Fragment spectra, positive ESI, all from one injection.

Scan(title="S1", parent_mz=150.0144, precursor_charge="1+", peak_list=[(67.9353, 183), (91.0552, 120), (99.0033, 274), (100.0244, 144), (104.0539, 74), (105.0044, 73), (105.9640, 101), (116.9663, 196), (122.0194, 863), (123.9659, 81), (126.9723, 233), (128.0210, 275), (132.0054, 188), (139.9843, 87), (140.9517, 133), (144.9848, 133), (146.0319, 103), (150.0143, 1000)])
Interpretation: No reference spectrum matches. No formula scored well. Neutral losses: CO to 122.0194. Eluted at 72 s.

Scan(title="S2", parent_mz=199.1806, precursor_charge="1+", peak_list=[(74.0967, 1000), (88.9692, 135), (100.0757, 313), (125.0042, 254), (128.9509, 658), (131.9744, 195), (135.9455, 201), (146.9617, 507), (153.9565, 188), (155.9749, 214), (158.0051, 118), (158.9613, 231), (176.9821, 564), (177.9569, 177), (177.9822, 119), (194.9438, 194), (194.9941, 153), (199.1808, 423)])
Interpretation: Ion C11H23N2O+, likely [M+H]+ of C11H22N2O; structure open. Much of the strong signal is not assigned to this ion. Eluted at 73 s.

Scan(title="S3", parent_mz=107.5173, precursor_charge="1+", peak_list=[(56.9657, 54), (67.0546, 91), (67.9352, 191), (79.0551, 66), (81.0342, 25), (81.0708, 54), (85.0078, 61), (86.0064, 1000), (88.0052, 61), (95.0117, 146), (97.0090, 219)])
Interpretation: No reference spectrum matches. No formula scored well. Eluted at 78 s.

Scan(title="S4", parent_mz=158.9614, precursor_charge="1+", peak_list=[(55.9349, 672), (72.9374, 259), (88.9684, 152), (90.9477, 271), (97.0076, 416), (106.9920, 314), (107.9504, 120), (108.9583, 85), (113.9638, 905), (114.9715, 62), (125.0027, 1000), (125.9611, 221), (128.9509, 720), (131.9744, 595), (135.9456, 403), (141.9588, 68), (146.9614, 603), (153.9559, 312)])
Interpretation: Reads as inorganic or metal-containing ion. Eluted at 88 s.

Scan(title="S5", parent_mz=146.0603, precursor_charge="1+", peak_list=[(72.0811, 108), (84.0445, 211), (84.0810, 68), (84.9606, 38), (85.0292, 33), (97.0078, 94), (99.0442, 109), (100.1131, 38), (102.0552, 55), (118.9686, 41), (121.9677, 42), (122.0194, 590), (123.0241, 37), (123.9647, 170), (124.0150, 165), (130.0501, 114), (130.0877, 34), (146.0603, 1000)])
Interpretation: Best ion formula, uncertain: C9H8NO+. Much of the strong signal is not assigned to this ion. Eluted at 83 s.

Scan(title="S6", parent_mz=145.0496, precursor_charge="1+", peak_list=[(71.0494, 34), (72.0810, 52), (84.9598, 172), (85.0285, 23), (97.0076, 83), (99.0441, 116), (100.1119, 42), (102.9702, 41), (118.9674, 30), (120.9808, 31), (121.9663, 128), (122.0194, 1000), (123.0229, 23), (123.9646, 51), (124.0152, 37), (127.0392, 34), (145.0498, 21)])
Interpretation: Ion formula C6H9O4+; adduct and structure open. Much of the strong signal is not assigned to this ion. Eluted at 83 s.

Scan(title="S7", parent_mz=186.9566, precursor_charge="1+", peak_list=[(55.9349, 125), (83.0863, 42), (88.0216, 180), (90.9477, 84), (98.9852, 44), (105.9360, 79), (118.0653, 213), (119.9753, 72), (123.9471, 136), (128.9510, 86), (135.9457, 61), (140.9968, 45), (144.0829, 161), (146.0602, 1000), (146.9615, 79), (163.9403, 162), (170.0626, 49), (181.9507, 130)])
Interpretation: Probably not a sample metabolite as such: iron adduct ion, FeC4H5NO4+. Eluted at 63 s.

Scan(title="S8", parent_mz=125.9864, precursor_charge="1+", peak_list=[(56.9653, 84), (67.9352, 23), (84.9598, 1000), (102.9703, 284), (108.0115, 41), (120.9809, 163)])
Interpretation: Probably not a sample metabolite as such: calcium adduct ion, CaC3H4NO2+. Eluted at 68 s.

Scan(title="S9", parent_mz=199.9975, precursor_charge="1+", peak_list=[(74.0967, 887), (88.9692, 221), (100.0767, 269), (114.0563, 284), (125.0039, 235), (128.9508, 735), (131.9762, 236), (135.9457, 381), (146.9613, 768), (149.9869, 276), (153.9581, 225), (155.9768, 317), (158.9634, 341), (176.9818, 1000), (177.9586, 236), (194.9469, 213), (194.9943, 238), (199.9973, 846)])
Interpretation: Reads as inorganic or metal-containing ion. Eluted at 66 s.

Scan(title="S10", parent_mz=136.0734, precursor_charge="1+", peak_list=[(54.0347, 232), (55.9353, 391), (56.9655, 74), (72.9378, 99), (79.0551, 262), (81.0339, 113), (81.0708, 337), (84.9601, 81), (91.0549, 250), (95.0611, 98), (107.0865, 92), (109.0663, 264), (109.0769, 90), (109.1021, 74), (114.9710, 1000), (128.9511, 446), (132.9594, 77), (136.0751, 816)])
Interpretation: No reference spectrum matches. No formula scored well. By mass alone: 95.0611 C5H7N2+, 81.0708 C6H9+, 54.0347 C3H4N+. Eluted at 70 s.

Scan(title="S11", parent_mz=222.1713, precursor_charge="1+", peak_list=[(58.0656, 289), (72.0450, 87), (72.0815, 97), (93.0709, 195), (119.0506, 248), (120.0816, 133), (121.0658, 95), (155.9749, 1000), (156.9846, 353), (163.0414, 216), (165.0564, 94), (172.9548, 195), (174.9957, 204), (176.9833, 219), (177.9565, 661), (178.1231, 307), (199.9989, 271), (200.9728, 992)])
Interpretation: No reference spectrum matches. No formula scored well. By mass alone: 72.0815 C4H10N+, 58.0656 C3H8N+. Eluted at 67 s.

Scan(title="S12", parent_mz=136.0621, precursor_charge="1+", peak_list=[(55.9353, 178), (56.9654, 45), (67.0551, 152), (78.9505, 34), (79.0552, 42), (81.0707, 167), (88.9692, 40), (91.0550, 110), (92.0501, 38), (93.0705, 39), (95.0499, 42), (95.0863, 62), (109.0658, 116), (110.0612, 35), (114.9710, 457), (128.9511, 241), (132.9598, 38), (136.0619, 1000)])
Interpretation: Best ion formula, uncertain: C5H6N5+. Much of the strong signal is not assigned to this ion. Eluted at 88 s.

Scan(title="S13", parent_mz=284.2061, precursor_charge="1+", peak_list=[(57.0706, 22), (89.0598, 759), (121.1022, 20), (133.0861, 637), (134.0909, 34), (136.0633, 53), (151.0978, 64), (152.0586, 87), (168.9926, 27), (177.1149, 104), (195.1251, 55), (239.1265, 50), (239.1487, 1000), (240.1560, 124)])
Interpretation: [M+NH4]+ of C12H26O6; best candidate, uncertain: 3,6,9,12,15-Pentaoxaheptadecan-1-ol, CCOCCOCCOCCOCCOCCO. Class: Organooxygen compounds. Eluted at 67 s.
Chance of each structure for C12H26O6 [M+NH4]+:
- 3,6,9,12,15-Pentaoxaheptadecan-1-ol, CCOCCOCCOCCOCCOCCO (0.54)
- something else (0.46)
Peak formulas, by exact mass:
- 89.0598 C4H9O2+ loss of C8H21NO4
- 133.0861 C6H13O3+ loss of C6H17NO3
- 151.0978 C6H15O4+ loss of C6H15NO2
- 239.1487 C10H23O6+ loss of C2H7N

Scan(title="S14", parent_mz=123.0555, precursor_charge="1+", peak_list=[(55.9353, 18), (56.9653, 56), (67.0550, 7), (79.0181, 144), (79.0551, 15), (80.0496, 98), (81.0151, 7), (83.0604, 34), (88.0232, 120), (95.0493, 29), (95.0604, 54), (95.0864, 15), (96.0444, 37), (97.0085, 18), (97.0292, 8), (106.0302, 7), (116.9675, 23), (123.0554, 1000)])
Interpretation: Likely Nicotinamide, NC(=O)c1cccnc1 or a close isomer (C6H6N2O, [M+H]+). Class: Pyridines and derivatives. Eluted at 90 s.
Chance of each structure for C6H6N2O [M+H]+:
- Nicotinamide, NC(=O)c1cccnc1 (0.39)
- Isonicotinamide, NC(=O)c1ccncc1 (0.03)
- something else (0.58)
Peak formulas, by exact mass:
- 67.0550 C5H7+ loss of CN2O
- 79.0181 C5H3O+ loss of CH4N2
- 80.0496 C5H6N+ loss of HNCO
- 95.0604 C5H7N2+ loss of CO
- 96.0444 C5H6NO+ loss of HCN
- 106.0302 C6H4NO+ loss of NH3
- 123.0554 precursor

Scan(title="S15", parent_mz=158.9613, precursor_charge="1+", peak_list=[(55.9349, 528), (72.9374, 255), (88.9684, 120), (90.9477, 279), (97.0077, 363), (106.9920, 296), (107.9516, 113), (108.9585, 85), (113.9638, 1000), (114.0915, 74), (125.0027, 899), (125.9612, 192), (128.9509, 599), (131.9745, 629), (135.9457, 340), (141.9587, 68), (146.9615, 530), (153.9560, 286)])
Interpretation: Reads as inorganic or metal-containing ion. Eluted at 60 s.

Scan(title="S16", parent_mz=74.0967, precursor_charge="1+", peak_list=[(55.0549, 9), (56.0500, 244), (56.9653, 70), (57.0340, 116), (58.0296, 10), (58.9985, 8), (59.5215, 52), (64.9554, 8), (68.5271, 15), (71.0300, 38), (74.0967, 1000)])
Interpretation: Best ion formula, uncertain: C4H12N+. Eluted at 79 s.

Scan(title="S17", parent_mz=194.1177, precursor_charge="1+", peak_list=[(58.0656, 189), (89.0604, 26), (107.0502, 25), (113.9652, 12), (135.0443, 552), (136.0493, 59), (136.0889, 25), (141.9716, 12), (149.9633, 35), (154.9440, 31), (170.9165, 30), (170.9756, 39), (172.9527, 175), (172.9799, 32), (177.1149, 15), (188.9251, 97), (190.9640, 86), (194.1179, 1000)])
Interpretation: Tentatively (4-carboxyphenyl)methyl-trimethylazanium, C[N+](C)(C)Cc1ccc(C(=O)O)cc1 or a related isomer (C11H16NO2, [M]+). Eluted at 74 s.
Chance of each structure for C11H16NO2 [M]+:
- (4-carboxyphenyl)methyl-trimethylazanium, C[N+](C)(C)Cc1ccc(C(=O)O)cc1 (0.47)
- (3-carboxyphenyl)methyl-trimethylazanium, C[N+](C)(C)Cc1cccc(C(=O)O)c1 (0.03)
- something else (0.50)
Peak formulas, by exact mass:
- 58.0656 C3H8N+ loss of C8H8O2
- 107.0502 C7H7O+ loss of C4H9NO
- 135.0443 C8H7O2+ loss of C3H9N
- 194.1179 precursor

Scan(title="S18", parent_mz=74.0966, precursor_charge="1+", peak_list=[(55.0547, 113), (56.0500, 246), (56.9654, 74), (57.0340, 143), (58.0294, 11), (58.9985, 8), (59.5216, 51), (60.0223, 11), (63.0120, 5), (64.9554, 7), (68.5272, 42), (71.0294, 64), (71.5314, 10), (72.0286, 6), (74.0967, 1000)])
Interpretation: Best ion formula, uncertain: C4H12N+. Eluted at 65 s.

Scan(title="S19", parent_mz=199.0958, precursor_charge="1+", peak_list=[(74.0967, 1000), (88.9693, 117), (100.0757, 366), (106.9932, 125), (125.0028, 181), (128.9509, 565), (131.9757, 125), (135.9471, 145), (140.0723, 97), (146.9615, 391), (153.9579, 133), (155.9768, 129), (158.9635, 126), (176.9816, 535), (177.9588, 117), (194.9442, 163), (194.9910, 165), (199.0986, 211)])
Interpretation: Best ion formula, uncertain: C9H12N4Na+. Another ion of the same compound would help confirm this. Much of the strong signal is not assigned to this ion. Eluted at 68 s.

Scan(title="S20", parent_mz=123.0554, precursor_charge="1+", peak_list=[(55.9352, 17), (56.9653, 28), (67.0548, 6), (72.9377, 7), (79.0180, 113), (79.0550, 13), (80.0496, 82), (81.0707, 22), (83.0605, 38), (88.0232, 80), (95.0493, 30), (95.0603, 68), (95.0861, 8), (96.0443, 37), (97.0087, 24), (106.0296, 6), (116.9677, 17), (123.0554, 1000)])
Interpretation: Likely Nicotinamide, NC(=O)c1cccnc1 or a close isomer (C6H6N2O, [M+H]+). Class: Pyridines and derivatives. Eluted at 68 s.
Chance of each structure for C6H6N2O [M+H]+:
- Nicotinamide, NC(=O)c1cccnc1 (0.39)
- Isonicotinamide, NC(=O)c1ccncc1 (0.03)
- something else (0.58)
Peak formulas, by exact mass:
- 67.0548 C5H7+ loss of CN2O
- 79.0180 C5H3O+ loss of CH4N2
- 80.0496 C5H6N+ loss of HNCO
- 95.0603 C5H7N2+ loss of CO
- 96.0443 C5H6NO+ loss of HCN
- 106.0296 C6H4NO+ loss of NH3
- 123.0554 precursor

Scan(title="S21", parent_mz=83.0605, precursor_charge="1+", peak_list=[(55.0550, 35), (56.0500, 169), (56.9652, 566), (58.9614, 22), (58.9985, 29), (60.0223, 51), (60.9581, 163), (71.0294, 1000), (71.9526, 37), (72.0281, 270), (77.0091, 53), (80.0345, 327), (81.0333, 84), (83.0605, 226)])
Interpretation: Best ion formula, uncertain: C4H7N2+. The call may need more than this one scan. Much of the strong signal is not assigned to this ion. Eluted at 75 s.

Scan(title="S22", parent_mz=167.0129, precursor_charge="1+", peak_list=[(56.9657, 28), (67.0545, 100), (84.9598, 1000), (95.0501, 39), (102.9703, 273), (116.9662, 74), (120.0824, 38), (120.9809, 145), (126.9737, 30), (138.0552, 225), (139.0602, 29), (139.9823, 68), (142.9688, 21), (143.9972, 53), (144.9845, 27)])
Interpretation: Reads as inorganic or metal-containing ion. Eluted at 84 s.

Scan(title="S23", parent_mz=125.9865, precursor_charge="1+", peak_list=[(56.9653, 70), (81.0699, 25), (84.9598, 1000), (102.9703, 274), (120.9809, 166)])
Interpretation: Probably not a sample metabolite as such: calcium adduct ion, CaC3H4NO2+. Eluted at 89 s.

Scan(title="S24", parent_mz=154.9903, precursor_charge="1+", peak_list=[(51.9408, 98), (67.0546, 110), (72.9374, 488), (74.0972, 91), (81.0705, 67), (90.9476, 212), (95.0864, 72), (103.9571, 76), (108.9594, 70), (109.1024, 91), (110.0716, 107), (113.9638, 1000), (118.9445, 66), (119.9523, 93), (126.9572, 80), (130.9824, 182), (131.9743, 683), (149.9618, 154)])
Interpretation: Reads as inorganic or metal-containing ion. Eluted at 71 s.

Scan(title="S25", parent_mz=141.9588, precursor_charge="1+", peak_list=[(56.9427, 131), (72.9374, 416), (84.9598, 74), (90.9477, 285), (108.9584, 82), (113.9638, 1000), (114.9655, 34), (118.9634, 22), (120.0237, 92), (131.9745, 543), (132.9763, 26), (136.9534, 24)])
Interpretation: Reads as inorganic or metal-containing ion. Eluted at 69 s.

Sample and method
Species: Mus musculus
Instrument: Q-Exactive
Preparation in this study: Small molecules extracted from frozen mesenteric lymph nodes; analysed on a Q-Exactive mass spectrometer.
Treatment: room air control
Medium: high-fat diet
Latitude and longitude as deposited: 32.84 N, 117.26 W
Genotype: LDLR knockout
Time: 6 weeks
Material: mesenteric lymph node
Study: Mouse Mesenteric Lymph Node Metabolites
MassIVE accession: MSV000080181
